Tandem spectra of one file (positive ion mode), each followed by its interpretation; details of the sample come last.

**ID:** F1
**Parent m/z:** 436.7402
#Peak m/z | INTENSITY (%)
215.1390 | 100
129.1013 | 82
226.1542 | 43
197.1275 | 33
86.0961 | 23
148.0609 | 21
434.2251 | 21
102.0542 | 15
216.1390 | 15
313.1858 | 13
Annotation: Fragments with one fitting formula: 102.0542 C4H8NO2+, 86.0961 C5H12N+. Commonly read as 86.0961 (leucine or isoleucine immonium), though other structures fit. No confident formula. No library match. Elutes at 2.8 min.

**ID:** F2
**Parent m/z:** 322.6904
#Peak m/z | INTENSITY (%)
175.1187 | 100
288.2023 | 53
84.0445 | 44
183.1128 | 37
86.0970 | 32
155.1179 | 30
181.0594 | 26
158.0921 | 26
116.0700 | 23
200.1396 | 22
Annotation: Fragments with one fitting formula: 116.0700 C5H10NO2+, 84.0445 C4H6NO+. Commonly read as 84.0445 (glutamate or glutamine fragment), though other structures fit. No confident formula. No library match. Elutes at 2.9 min.

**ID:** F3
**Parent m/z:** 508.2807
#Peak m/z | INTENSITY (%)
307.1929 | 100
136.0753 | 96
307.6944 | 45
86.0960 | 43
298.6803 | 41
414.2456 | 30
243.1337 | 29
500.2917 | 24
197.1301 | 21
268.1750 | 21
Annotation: Fragments with one fitting formula: 136.0753 C8H10NO+, 86.0960 C5H12N+. Commonly read as 136.0753 (tyrosine immonium), 86.0960 (leucine or isoleucine immonium), though other structures fit. No confident formula. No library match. Elutes at 2.9 min.

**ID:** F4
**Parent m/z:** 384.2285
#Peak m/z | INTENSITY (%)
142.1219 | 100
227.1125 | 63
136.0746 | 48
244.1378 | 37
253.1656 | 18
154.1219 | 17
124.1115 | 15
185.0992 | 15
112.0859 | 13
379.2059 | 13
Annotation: Fragments with one fitting formula: 124.1115 C8H14N+, 112.0859 C5H10N3+. No confident formula. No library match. Elutes at 3.0 min.

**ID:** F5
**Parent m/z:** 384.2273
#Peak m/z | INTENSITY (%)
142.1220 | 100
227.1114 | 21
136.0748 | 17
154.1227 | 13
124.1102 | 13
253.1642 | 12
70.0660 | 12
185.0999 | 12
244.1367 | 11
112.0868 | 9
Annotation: Fragments with one fitting formula: 154.1227 C9H16NO+, 142.1220 C8H16NO+. No confident formula. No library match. Elutes at 3.0 min.

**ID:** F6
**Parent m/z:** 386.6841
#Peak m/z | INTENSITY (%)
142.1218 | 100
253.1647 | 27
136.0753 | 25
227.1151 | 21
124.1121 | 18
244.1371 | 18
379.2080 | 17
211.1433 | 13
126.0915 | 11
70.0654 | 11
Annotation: Fragments with one fitting formula: 136.0753 C8H10NO+, 126.0915 C7H12NO+, 124.1121 C8H14N+, 70.0654 C4H8N+. Commonly read as 136.0753 (tyrosine immonium), though other structures fit. No confident formula. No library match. Elutes at 3.0 min.

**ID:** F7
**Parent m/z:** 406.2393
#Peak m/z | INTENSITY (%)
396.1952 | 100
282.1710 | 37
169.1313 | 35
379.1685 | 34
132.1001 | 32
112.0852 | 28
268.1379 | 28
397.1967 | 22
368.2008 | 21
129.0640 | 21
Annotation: No confident formula. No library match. Elutes at 3.2 min.

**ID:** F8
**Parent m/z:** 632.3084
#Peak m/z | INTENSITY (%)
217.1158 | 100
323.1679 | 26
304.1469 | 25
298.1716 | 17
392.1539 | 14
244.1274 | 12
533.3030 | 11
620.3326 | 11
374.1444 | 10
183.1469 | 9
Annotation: No confident formula. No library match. Elutes at 3.2 min.

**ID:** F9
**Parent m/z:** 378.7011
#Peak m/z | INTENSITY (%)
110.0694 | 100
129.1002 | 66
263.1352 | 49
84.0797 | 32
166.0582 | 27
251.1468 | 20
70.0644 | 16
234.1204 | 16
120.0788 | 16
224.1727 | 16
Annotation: Fragments with one fitting formula: 70.0644 C4H8N+. Commonly read as 70.0644 (proline immonium), though other structures fit. No confident formula. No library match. Elutes at 3.2 min.

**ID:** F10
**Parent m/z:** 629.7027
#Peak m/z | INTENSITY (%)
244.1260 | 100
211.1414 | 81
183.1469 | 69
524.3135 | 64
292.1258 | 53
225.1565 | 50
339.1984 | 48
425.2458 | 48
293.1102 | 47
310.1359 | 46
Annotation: No confident formula. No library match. Elutes at 3.7 min.

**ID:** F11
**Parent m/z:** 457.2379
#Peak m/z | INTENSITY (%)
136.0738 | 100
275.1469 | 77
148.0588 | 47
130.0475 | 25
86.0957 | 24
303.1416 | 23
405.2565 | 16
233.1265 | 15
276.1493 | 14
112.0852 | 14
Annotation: Fragments with one fitting formula: 86.0957 C5H12N+. Commonly read as 86.0957 (leucine or isoleucine immonium), though other structures fit. No confident formula. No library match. Elutes at 3.7 min.

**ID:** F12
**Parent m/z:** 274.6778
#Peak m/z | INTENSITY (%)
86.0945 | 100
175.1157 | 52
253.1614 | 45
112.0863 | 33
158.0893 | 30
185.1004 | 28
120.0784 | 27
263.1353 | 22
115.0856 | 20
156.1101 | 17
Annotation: No confident formula. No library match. Elutes at 3.8 min.

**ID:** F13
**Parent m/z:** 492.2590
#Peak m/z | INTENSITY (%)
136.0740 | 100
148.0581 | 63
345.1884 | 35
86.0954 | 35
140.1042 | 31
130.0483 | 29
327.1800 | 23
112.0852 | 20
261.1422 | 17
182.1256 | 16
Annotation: Fragments with one fitting formula: 86.0954 C5H12N+. Commonly read as 86.0954 (leucine or isoleucine immonium), though other structures fit. No confident formula. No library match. Elutes at 4.0 min.

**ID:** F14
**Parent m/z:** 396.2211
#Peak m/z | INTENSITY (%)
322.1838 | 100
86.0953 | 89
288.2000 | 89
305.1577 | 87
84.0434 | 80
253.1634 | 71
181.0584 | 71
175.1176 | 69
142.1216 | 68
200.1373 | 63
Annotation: Losses from the precursor: C3H9NO2 to 305.1577. Fragments with one fitting formula: 84.0434 C4H6NO+. Commonly read as 84.0434 (glutamate or glutamine fragment), though other structures fit. No confident formula. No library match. Elutes at 4.1 min.

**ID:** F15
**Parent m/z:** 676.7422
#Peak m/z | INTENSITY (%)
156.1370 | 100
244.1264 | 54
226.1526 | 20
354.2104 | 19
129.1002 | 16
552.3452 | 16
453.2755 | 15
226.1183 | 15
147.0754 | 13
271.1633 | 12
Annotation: Fragments with one fitting formula: 147.0754 C5H11N2O3+. No confident formula. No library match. Elutes at 4.1 min.

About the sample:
Source given for the study: food metagenome
Mass spectrometer: maXis
Study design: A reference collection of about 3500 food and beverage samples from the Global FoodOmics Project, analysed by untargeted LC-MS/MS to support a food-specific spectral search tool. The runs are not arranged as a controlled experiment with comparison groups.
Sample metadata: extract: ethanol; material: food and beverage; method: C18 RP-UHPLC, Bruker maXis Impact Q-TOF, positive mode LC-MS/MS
Data set: Global Foodomics dataset 3500
Keywords: food
